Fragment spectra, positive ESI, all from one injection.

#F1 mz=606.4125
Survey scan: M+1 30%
strong (>30%): 184.073 [C5H15NO4P+]
weak (<5%): 138.889 202.107 [C9H16NO4+]
Best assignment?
Likely the lipid PC 23:1 (C31H61NO8P, [M]+). Estimated probability 0.73. RT 4.5 min. Energy setting: 30.

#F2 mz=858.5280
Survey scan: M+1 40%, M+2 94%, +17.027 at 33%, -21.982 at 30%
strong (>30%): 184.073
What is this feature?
Tentative composition C46H78NNaO10P+. This ion alone may not settle the call. Estimated probability 0.67. RT 3.7 min. Energy setting: 30.

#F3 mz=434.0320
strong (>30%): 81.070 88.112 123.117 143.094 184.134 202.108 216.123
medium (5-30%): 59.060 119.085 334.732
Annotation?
Small ions: 123.117 C9H15+, 119.085 C9H11+, 88.112 C5H14N+, 81.070 C6H9+, 59.060 C2H7N2+. Candidate ion formulas, none certain: C16H18BrN3NaO5+ 0.10. The spectrum may be mixed. RT 4.2 min. Energy setting: 30.

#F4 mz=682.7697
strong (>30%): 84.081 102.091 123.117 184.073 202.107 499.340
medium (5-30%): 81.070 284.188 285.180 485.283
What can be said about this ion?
Small ions: 123.117 C9H15+, 102.091 C5H12NO+, 84.081 C5H10N+, 81.070 C6H9+. The spectrum may be mixed. RT 3.8 min. Energy setting: 30.

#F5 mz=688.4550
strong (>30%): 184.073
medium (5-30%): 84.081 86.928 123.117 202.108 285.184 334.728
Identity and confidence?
Small ions: 123.117 C9H15+, 84.081 C5H10N+. The spectrum may be mixed. RT 4.4 min. Energy setting: 30.

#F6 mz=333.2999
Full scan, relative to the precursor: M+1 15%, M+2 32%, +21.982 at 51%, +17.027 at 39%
strong (>30%): 53.549 97.064 [C6H9O+] 113.060 [C6H9O2+] 166.660
Identity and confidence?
Tentatively 2-[2-(2-tridecoxyethoxy)ethoxy]ethanol, CCCCCCCCCCCCCOCCOCCOCCO or a related isomer (C19H40O4, [M+H]+). Class: Organooxygen compounds. This scan alone may not settle the call. Estimated probability 0.56. RT 3.9 min. Energy setting: 30.
Possible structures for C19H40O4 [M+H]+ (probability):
- 2-[2-(2-tridecoxyethoxy)ethoxy]ethanol, CCCCCCCCCCCCCOCCOCCOCCO 56%
- none of these 44%

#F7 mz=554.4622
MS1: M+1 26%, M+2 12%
strong (>30%): 89.060 133.086
medium (5-30%): 59.061 71.086 [C5H11+] 74.097 85.101 [C6H13+] 123.116 [C9H15+] 177.113 210.195 502.574
What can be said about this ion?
Tentatively CCCCCCCCCCCCCCCOCCOCCOCCOCCOCCOCCOCCO or a related isomer (C29H60O8, [M+NH4]+). Estimated probability 0.51. RT 4.4 min. Energy setting: 30.
Possible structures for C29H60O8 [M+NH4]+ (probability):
- CCCCCCCCCCCCCCCOCCOCCOCCOCCOCCOCCOCCO 51%
- CC(C)CCCC(C)CCCC(C)CCOCCOCCOCCOCCOCCOCCOCCO 4%
- none of these 45%

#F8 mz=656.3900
strong (>30%): 84.081 [C5H10N+] 184.074 473.324 515.369 [C30H52NaO5+] 597.317
medium (5-30%): 123.117 [C9H15+] 146.983 202.107 [C9H16NO4+] 330.249 656.398
Annotation?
Tentative composition C32H60NNaO9P+. Class: Glycerophospholipids. This scan alone may not settle the call. Estimated probability 0.82. The spectrum may be mixed. RT 3.9 min. Energy setting: 30.

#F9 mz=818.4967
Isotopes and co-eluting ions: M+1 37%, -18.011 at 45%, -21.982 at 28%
strong (>30%): 184.073
weak (<5%): 86.096 [C5H12N+]
Which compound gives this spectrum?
Tentative composition C43H74NNaO10P+. This ion alone may not settle the call. Estimated probability 0.60. RT 3.8 min. Energy setting: 30.

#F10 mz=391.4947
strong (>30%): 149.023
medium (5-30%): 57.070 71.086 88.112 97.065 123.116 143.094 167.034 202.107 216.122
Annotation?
Small ions: 123.116 C9H15+, 97.065 C6H9O+, 88.112 C5H14N+, 71.086 C5H11+, 57.070 C4H9+. The spectrum may be mixed. RT 4.3 min. Energy setting: 30.

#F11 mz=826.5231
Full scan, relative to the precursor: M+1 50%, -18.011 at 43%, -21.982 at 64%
strong (>30%): 184.073 [C5H15NO4P+]
medium (5-30%): 185.077
Identity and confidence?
Tentative composition C44H77NO11P+. Estimated probability 0.57. RT 4.5 min. Energy setting: 30.

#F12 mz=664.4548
strong (>30%): 123.116 [C9H15+] 184.073 [C5H15NO4P+]
medium (5-30%): 81.070 [C6H9+] 84.081 [C5H10N+] 120.057 202.107 [C9H16NO4+] 216.122 [C10H18NO4+] 284.684 360.166 485.290
Which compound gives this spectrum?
Likely the lipid PS O-28:1 (C34H66NO9P, [M+H]+). Estimated probability 0.75. The spectrum may be mixed. RT 4.4 min. Energy setting: 30.

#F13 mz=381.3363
strong (>30%): 62.955 69.070 [C5H9+] 81.070 [C6H9+] 83.085 [C6H11+] 95.085 [C7H11+] 97.101 [C7H13+] 109.101 [C8H13+] 121.101 [C9H13+] 123.117 [C9H15+] 135.117 [C10H15+]
Identity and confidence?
A weak lead: FA 24:1;O2, C24H46O4, [M+H-H2O]+. Estimated probability 0.63. The spectrum may be mixed. RT 4.1 min. Energy setting: 30.

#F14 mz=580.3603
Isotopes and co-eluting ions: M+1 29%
strong (>30%): 184.073 [C5H15NO4P+] 439.343
medium (5-30%): 71.049 [C4H7O+] 88.111 [C5H14N+] 99.044 [C5H7O2+] 123.117 [C9H15+] 208.118 [C8H18NO5+] 395.314 [C24H43O4+] 455.838
Which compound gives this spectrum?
The ion is C28H55NO9P+. Class: Glycerophospholipids. Estimated probability 0.96. RT 4.2 min. Energy setting: 30.

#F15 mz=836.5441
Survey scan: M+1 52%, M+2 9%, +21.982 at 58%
strong (>30%): 184.073 [C5H15NO4P+]
What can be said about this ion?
Tentatively CCCc1oc(CCCCCCCCC(=O)OCC(COP(=O)([O-])OCC[N+](C)(C)C)OC(=O)CCCC=CCC=CCC=CCC=CCCCCCO)c(C)c1C or a related isomer (C46H78NO10P, [M+H]+). Class: Glycerophospholipids. Estimated probability 0.52. RT 3.9 min. Energy setting: 30.

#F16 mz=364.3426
strong (>30%): 94.922 97.064 [C6H9O+] 99.043 [C5H7O2+] 127.921 241.755
What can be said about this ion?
Tentatively 2-[2-(2-tetradecoxyethoxy)ethoxy]ethanol, CCCCCCCCCCCCCCOCCOCCOCCO or a related isomer (C20H42O4, [M+NH4]+). Class: Organooxygen compounds. This scan alone may not settle the call. Estimated probability 0.52. The spectrum may be mixed. RT 4.4 min. Energy setting: 30.
Possible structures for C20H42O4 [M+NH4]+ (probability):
- 2-[2-(2-tetradecoxyethoxy)ethoxy]ethanol, CCCCCCCCCCCCCCOCCOCCOCCO 52%
- none of these 48%

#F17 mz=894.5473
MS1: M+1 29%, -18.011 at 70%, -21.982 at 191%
strong (>30%): 184.073 [C5H15NO4P+]
weak (<5%): 146.982
Best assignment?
Tentative composition C48H81NO12P+. This scan alone may not settle the call. Estimated probability 0.74. RT 4.5 min. Energy setting: 30.

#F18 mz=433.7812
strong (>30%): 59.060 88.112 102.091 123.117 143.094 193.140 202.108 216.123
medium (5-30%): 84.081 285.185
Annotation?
Small ions: 123.117 C9H15+, 102.091 C5H12NO+, 88.112 C5H14N+, 84.081 C5H10N+, 59.060 C2H7N2+. The spectrum may be mixed. RT 4.1 min. Energy setting: 30.

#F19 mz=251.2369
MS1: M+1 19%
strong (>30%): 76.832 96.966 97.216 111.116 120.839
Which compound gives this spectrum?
Tentative composition C17H31O+. Some main peaks are unassigned, so the spectrum may be mixed. RT 3.9 min. Energy setting: 30.

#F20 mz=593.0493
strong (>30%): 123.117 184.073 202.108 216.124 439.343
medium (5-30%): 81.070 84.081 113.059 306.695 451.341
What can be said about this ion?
Small ions: 123.117 C9H15+, 113.059 C6H9O2+, 84.081 C5H10N+, 81.070 C6H9+. The spectrum may be mixed. RT 3.9 min. Energy setting: 30.

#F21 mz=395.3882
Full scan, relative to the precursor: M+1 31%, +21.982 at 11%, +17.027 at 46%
strong (>30%): 51.079 57.070 [C4H9+] 69.070 [C5H9+] 95.085 [C7H11+] 109.101 [C8H13+] 111.116 [C8H15+] 123.117 [C9H15+] 326.097 373.963 393.722
What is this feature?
A weak lead: FA 26:1, C26H50O2, [M+H]+. Estimated probability 0.55. RT 4.5 min. Energy setting: 30.

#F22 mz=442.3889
strong (>30%): 85.028 [C4H5O2+] 88.112 [C5H14N+] 442.388 [C26H52NO4+ (precursor)]
medium (5-30%): 60.081 [C3H10N+] 118.997 285.909 437.101
Identity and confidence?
Likely the lipid CAR 19:0 (C26H51NO4, [M+H]+). Estimated probability 0.82. The spectrum may be mixed. RT 4.3 min. Energy setting: 30.

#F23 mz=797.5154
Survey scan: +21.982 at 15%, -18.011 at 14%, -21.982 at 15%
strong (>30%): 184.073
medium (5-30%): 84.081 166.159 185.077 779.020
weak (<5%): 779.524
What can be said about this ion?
The ion is C43H75NO10P+. Class: Glycerophospholipids. What was isolated is the M+1 isotope of that ion. Estimated probability 0.96. RT 4.3 min. Energy setting: 30.

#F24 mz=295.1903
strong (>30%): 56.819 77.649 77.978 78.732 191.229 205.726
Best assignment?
The ion is C17H27O4+. This scan alone may not settle the call. Some main peaks are unassigned, so the spectrum may be mixed. The spectrum may be mixed. RT 4.5 min. Energy setting: 30.

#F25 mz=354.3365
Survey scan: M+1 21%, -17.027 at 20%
strong (>30%): 69.070 [C5H9+] 81.070 [C6H9+] 83.086 [C6H11+] 97.101 [C7H13+] 109.101 [C8H13+] 111.117 [C8H15+] 123.117 [C9H15+] 272.796 319.296 337.311
What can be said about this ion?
Tentative composition C22H44NO2+. Estimated probability 0.88. RT 3.9 min. Energy setting: 30.

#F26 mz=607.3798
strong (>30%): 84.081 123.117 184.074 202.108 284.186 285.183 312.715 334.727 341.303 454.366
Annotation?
Small ions: 123.117 C9H15+, 84.081 C5H10N+. The spectrum may be mixed. RT 4.3 min. Energy setting: 30.

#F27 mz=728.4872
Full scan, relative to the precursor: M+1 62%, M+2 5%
strong (>30%): 184.073 [C5H15NO4P+]
medium (5-30%): 185.076
weak (<5%): 86.097 [C5H12N+]
Best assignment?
A weak lead: PS O-33:4, C39H70NO9P, [M+H]+. This scan alone may not settle the call. Estimated probability 0.66. RT 4.2 min. Energy setting: 30.

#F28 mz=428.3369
strong (>30%): 85.028 [C4H5O2+]
medium (5-30%): 60.081 [C3H10N+] 123.117 [C9H15+] 143.094 184.133 [C10H18NO2+] 202.108 [C9H16NO4+] 216.123 [C10H18NO4+] 285.184 311.294 [C20H39O2+] 369.299 [C22H41O4+ (C2H5NO lost)]
What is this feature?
Tentative composition C24H46NO5+. This scan alone may not settle the call. Estimated probability 0.83. The spectrum may be mixed. RT 3.8 min. Energy setting: 30.

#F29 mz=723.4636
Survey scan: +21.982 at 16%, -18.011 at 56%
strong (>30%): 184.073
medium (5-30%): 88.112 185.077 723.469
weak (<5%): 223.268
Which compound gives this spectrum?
A weak lead: PC 28:2;O3, C36H68NO11P, [M+H]+. What was isolated is the M+1 isotope of that ion. Estimated probability 0.64. RT 3.8 min. Energy setting: 30.

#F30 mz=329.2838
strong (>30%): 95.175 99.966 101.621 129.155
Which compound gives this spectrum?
Tentative composition C23H37O+. This ion alone may not settle the call. Some main peaks are unassigned, so the spectrum may be mixed. The spectrum may be mixed. RT 4.1 min. Energy setting: 30.

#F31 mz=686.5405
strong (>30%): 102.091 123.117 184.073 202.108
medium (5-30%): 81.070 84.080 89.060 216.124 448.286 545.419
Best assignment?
Small ions: 123.117 C9H15+, 102.091 C5H12NO+, 89.060 C4H9O2+, 81.070 C6H9+. The spectrum may be mixed. RT 4.2 min. Energy setting: 30.

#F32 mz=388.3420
strong (>30%): 88.112 [C5H14N+] 132.102 [C6H14NO2+] 388.338 [C22H46NO4+ (precursor)]
medium (5-30%): 61.890 207.063 323.369
Best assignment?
Tentative composition C22H46NO4+. Estimated probability 0.89. The spectrum may be mixed. RT 4.2 min. Energy setting: 30.

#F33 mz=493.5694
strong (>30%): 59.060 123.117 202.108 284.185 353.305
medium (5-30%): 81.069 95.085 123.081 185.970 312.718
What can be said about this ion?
Small ions: 123.117 C9H15+, 95.085 C7H11+, 81.069 C6H9+, 59.060 C2H7N2+. The spectrum may be mixed. RT 4.0 min. Energy setting: 30.

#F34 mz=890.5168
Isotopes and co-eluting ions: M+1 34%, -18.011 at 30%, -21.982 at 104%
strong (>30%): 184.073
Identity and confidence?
Tentative composition C46H78NNaO12P+. This ion alone may not settle the call. Estimated probability 0.53. RT 3.7 min. Energy setting: 30.

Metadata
Instrument: Thermo Orbitrap ID-X Tribrid
Study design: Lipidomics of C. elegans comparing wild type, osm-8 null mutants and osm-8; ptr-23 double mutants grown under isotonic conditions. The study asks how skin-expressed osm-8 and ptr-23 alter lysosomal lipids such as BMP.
This injection: method: positive mode lipidomics, C18; run type: pooled QC; material: Worms; chromatography: Reversed phase; Thermo Accucore Vanquish C18+ UHPLC (100 x 2.1mm, 1.5um)
Title: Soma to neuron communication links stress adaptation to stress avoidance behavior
